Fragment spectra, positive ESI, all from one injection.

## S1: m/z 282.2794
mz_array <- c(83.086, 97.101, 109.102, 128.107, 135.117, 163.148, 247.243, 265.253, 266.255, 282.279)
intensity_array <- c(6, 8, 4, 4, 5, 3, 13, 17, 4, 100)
ann <- c("C6H11+", "C7H13+", "C8H13+", "C7H14NO+", "C10H15+", NA, NA, "C18H33O+ loss of NH3", NA, "precursor")
What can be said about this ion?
A weak lead: FA 18:1 amide, C18H35NO, [M+H]+. Retention 7.0 min.

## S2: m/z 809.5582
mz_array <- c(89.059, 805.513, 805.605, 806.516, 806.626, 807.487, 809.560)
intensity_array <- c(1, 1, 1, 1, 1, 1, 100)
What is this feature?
Tentative composition C43H83KN2O7P+. Another ion of the same compound would help confirm this. Retention 6.9 min.

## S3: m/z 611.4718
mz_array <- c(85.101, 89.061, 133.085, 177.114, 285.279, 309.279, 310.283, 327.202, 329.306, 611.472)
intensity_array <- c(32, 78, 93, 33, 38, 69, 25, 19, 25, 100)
ann <- c("C6H13+", NA, "C6H13O3+", NA, "C18H37O2+", "C20H37O2+", NA, "C14H31O8+", NA, "precursor")
Best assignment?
Tentatively CCCCCCCCCCCCCCOCCOCCOCCOCCOCCOCCOCCOCCOCCO or a related isomer (C32H66O10, [M+H]+). Likely class: Organooxygen compounds. Retention 7.1 min.
Structure candidates for C32H66O10 [M+H]+, most likely first: CCCCCCCCCCCCCCOCCOCCOCCOCCOCCOCCOCCOCCOCCO 68%; other 32%

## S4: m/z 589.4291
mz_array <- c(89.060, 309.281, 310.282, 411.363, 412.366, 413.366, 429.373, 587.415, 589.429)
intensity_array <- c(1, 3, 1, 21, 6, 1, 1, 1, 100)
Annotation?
Tentative composition C30H62NaO9+. Another ion of the same compound would help confirm this. Retention 7.1 min.

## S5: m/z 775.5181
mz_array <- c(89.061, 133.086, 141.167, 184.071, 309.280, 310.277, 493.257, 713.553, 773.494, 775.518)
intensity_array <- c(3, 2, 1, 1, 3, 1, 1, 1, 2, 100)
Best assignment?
Low-mass fragments fit 133.086 C6H13O3+. Possible markers: 133.086 (polyethylene glycol unit). Retention 7.2 min.

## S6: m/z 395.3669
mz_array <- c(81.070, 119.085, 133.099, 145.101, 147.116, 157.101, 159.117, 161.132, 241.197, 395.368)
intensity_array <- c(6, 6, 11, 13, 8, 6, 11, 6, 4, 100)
ann <- c("C6H9+", "C9H11+", NA, "C11H13+", "C11H15+", "C12H13+", "C12H15+", "C12H17+", NA, "precursor")
What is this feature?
The ion is C29H47+. This scan alone may not settle the call. Retention 6.9 min.

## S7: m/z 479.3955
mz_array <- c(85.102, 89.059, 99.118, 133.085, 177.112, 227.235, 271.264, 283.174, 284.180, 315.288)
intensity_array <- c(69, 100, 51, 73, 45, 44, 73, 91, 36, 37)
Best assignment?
Tentative composition C26H55O7+. This scan alone may not settle the call. Retention 7.0 min.

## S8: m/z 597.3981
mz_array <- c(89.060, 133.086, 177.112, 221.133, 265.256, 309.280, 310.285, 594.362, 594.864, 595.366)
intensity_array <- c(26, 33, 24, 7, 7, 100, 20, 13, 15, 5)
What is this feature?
Low-mass fragments fit 133.086 C6H13O3+, 89.060 C4H9O2+. Possible markers: 133.086 (polyethylene glycol unit), 89.060 (polyethylene glycol unit). Retention 7.0 min.

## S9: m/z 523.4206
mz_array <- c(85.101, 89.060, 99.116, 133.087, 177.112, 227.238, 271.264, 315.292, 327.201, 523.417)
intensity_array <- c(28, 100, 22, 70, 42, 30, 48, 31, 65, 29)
ann <- c("C6H13+", NA, NA, NA, NA, NA, NA, NA, "C14H31O8+", "precursor")
Annotation?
C28H59O8+; most likely C28H58O8 as [M+H]+. No structure assigned. This scan alone may not settle the call. Retention 7.0 min.
Structure candidates for C28H58O8 [M+H]+, most likely first: CCCCCCCCCCCCCCOCCOCCOCCOCCOCCOCCOCCO 28%; other 72%

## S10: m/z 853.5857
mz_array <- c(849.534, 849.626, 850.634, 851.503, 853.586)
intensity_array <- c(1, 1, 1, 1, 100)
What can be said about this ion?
Tentative composition C42H86NaO15+. Another ion of the same compound would help confirm this. Retention 6.8 min.

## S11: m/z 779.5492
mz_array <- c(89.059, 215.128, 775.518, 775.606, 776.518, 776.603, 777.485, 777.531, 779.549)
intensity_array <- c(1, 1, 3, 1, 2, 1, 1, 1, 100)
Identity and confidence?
Tentative composition C39H80NaO13+. Another ion of the same compound would help confirm this. Retention 7.1 min.

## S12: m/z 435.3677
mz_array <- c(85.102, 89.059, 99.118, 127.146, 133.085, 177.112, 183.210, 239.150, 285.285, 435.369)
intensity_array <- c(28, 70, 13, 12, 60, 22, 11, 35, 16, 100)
ann <- c("C6H13+", NA, NA, NA, NA, NA, "C13H27+", NA, NA, "precursor")
Identity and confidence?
C24H51O6+; most likely C24H50O6 as [M+H]+. No structure assigned. This scan alone may not settle the call. Retention 7.1 min.
Structure candidates for C24H50O6 [M+H]+, most likely first: CCCCCCCCCCCCCCOCCOCCOCCOCCOCCO 34%; CCCCCCCCOCCOCCOCCOCCOCCOCCCCCC 17%; CCCCCCCCCCOCCOCCOCCOCCOCCOCCCC 5%; CCCCCCCOCCOCCOCCOCCOCCOCCCCCCC 4%; other 40%

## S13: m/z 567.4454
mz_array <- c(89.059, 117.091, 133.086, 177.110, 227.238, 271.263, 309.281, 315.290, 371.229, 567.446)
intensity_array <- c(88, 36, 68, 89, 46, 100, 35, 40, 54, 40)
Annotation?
Tentative composition C30H63O9+. This scan alone may not settle the call. Retention 7.0 min.

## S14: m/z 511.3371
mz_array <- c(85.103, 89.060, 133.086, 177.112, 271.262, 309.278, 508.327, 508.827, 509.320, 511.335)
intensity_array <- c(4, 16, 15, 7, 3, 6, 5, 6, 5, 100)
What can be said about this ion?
Candidate ion formulas, none certain: C27H47N2O7+, score 0.15. Low-mass fragments fit 133.086 C6H13O3+, 89.060 C4H9O2+. Possible markers: 133.086 (polyethylene glycol unit), 89.060 (polyethylene glycol unit). Retention 7.0 min.

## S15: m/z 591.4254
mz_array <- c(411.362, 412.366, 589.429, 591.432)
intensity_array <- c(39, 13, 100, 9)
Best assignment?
C35H59O7+; most likely C35H58O7 as [M+H]+. No structure assigned. Some main peaks are unassigned, so the spectrum may be mixed. Retention 7.0 min.
